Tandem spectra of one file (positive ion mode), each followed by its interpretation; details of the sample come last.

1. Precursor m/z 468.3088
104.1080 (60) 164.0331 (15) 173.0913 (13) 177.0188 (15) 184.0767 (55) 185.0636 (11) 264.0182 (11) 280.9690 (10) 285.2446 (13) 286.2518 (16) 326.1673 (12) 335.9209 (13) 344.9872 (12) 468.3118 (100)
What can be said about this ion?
Composition C22H47NO7P+; not identified further. RT 222 s.

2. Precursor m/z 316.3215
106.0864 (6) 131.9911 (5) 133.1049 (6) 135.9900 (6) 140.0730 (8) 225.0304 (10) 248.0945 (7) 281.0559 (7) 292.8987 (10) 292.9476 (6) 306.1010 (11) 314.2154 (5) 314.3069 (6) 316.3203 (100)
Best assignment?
Ion formula probably C19H42NO2+. A better scan would help confirm this. RT 229 s.

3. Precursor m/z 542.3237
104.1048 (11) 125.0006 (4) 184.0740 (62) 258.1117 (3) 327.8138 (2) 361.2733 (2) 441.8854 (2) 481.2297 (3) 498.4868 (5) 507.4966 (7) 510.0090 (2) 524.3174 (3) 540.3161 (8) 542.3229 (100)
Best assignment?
Likely the lipid LPC 20:5 (C28H48NO7P, [M+H]+). Estimated probability 0.75. RT 229 s.
Annotated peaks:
  125.0006 = C2H6O4P+
  184.0740 = C5H15NO4P+
  524.3174 = C28H47NO6P+ (H2O lost)
  542.3229 = precursor

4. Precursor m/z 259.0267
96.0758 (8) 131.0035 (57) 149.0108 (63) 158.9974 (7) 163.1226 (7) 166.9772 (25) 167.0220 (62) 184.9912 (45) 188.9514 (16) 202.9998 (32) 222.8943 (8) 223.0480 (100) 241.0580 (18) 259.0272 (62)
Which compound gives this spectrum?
Likely metal adduct ion. Estimated probability 0.63. RT 230 s.

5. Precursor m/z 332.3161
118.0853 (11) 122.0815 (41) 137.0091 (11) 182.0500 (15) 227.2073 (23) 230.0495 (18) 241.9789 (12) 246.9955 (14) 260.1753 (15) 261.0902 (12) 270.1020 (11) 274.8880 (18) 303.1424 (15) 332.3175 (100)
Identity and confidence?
Ion formula probably C19H42NO3+. A better scan would help confirm this. Much of the strong signal is not assigned to this ion. RT 234 s.

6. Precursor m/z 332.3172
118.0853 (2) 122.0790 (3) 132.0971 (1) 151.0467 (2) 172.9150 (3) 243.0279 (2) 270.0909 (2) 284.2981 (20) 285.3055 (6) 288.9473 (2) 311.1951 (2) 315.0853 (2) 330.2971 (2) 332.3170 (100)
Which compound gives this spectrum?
Ion formula probably C19H42NO3+. A better scan would help confirm this. RT 239 s.

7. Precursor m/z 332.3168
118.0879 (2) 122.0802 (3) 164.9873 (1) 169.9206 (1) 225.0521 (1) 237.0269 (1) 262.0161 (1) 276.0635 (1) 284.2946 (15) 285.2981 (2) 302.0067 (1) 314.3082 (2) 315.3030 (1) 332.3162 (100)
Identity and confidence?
Ion formula probably C19H42NO3+. Estimated probability 0.62. RT 240 s.
Annotated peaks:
  122.0802 = C4H12NO3+
  284.2946 = C18H38NO+ (CH4O2 lost)
  332.3162 = precursor

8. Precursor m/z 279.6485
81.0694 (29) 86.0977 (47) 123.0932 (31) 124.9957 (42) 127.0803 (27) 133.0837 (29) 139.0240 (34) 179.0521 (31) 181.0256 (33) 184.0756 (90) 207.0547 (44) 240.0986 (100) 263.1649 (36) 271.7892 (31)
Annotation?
Unknown. RT 241 s.

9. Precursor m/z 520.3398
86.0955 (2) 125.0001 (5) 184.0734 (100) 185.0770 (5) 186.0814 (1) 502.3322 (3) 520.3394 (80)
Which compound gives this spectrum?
Likely the lipid LPC 18:2 (C26H50NO7P, [M+H]+). Estimated probability 0.84. RT 242 s.
Annotated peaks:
  125.0001 = C2H6O4P+
  184.0734 = C5H15NO4P+
  520.3394 = precursor

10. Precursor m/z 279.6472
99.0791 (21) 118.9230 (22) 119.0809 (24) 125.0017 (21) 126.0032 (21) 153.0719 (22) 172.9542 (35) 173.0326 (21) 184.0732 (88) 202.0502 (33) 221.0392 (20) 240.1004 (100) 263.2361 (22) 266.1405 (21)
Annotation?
No confident match or formula. RT 242 s.

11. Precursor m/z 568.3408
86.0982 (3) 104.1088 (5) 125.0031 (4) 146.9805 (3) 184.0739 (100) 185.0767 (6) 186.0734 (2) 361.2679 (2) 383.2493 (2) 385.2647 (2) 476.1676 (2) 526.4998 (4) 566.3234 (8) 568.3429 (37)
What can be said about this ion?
A weak lead: LPC 22:6, C30H50NO7P, [M+H]+. Estimated probability 0.54. RT 244 s.
Annotated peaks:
  184.0739 = C5H15NO4P+
  568.3429 = precursor

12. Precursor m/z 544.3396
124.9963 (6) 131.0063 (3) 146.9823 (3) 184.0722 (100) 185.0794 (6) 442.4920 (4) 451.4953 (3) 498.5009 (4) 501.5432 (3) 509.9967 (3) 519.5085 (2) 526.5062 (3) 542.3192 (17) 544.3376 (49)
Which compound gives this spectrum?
A weak lead: LPC 20:4, C28H50NO7P, [M+H]+. A better scan would help confirm this. Estimated probability 0.67. RT 246 s.
Annotated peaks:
  184.0722 = C5H15NO4P+
  544.3376 = precursor

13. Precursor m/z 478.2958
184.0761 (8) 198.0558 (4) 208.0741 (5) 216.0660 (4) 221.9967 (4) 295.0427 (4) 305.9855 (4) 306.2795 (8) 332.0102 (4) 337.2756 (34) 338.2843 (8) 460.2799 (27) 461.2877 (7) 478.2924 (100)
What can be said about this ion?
Ion formula probably C23H45NO7P+. A better scan would help confirm this. Estimated probability 0.88. RT 247 s.
Annotated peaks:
  184.0761 = C12H10NO+
  198.0558 = C12H8NO2+
  208.0741 = C7H15NO4P+
  216.0660 = C12H10NO3+
  306.2795 = C20H36NO+
  337.2756 = C21H37O3+
  338.2843 = C17H41NO3P+
  460.2799 = C23H43NO6P+ (H2O lost)
  478.2924 = precursor

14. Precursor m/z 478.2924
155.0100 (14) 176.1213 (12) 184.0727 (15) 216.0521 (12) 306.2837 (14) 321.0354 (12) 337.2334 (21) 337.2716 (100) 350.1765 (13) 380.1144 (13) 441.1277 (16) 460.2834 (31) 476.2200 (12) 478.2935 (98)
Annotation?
Ion formula probably C23H45NO7P+. RT 248 s.

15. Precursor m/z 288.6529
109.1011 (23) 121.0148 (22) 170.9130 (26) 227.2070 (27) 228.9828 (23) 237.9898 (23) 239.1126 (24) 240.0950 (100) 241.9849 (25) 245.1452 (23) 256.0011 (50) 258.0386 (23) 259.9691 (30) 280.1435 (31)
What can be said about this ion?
No confident match or formula. RT 249 s.

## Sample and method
Sample origin: Mus musculus
Mass spectrometer: maXis
Health: autism spectrum disorder model
Dataset: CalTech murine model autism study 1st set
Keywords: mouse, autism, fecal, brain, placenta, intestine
